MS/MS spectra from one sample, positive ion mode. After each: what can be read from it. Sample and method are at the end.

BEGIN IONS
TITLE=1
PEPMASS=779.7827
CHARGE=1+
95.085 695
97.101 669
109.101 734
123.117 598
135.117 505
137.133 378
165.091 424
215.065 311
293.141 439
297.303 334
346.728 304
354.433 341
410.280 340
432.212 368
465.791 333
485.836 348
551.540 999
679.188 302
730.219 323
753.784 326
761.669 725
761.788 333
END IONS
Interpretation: Ion formula probably C51H103O4+. This scan alone may not settle the call. Elutes at 1833 s.

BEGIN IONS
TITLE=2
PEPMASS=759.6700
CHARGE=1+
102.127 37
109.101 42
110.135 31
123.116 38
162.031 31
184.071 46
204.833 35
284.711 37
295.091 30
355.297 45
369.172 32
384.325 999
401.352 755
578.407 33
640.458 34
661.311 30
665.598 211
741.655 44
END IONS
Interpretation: Formula candidates: C44H92N2O5P+, score 0.22. Elutes at 1832 s.

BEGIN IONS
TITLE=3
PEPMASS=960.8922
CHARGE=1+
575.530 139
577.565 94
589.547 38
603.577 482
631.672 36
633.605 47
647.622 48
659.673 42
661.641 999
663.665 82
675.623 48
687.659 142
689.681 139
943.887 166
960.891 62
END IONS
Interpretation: Ion formula probably C61H118NO6+. This scan alone may not settle the call. Elutes at 1830 s.

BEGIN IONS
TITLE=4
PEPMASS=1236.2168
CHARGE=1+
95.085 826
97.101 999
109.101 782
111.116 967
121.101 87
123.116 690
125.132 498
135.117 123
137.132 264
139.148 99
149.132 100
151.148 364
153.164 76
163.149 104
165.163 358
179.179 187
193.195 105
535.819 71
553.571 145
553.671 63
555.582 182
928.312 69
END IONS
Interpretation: Small ions: 165.163 C12H21+, 153.164 C11H21+, 151.148 C11H19+, 149.132 C11H17+, 139.148 C10H19+, 137.132 C10H17+, 135.117 C10H15+, 125.132 C9H17+, 123.116 C9H15+, 121.101 C9H13+, 111.116 C8H15+, 109.101 C8H13+, 97.101 C7H13+, 95.085 C7H11+. Elutes at 1828 s.

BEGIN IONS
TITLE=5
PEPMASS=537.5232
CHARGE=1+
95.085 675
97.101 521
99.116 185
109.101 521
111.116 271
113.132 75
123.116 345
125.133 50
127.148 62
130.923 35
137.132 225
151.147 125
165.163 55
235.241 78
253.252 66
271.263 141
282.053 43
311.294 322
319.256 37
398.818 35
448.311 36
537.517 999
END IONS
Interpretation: Formula candidates: C35H69O3+, score 0.75. Top candidate: [M+H]+ of C35H68O3. Under C35H69O3+: assigned ions: 311.294 C20H39O2+, 271.263 C17H35O2+, 253.252 C17H33O+, 235.241 C17H31+, 165.163 C12H21+, 151.147 C11H19+, 137.132 C10H17+, 127.148 C9H19+, 125.133 C9H17+, 123.116 C9H15+, 113.132 C8H17+, 111.116 C8H15+, 109.101 C8H13+, 99.116 C7H15+, 97.101 C7H13+, 95.085 C7H11+. Elutes at 1828 s.

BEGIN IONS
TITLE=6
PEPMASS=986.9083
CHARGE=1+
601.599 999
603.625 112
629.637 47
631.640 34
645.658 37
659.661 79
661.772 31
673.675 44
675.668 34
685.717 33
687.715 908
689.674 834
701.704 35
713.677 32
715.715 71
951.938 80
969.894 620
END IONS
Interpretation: Composition C63H120NO6+; not identified further. Elutes at 1833 s.

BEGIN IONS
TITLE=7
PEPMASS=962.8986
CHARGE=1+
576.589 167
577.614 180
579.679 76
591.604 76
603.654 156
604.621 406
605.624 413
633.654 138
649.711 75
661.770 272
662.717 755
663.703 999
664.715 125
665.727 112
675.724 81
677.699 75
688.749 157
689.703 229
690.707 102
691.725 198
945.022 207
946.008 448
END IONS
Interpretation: Ion formula probably C61H118NO6+. The selected precursor is its M+2 isotope peak. Elutes at 1831 s.

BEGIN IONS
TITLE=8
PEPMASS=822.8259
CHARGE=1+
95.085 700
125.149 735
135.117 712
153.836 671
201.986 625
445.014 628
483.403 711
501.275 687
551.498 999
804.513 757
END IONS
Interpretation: Ion formula probably C53H108NO4+. This scan alone may not settle the call. Elutes at 1836 s.

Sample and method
Source given for the study: soil microbial community
Acquired on: LTQ Orbitrap Velos Pro
Study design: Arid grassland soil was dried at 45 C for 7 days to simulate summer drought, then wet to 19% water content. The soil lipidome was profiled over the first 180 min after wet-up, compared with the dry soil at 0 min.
Run details: time: 90 min after wet-up; treatment: rewetting with water to 19% gravimetric water; method: LC-MS/MS positive mode, reversed-phase lipidomics; material: arid grassland soil
Project: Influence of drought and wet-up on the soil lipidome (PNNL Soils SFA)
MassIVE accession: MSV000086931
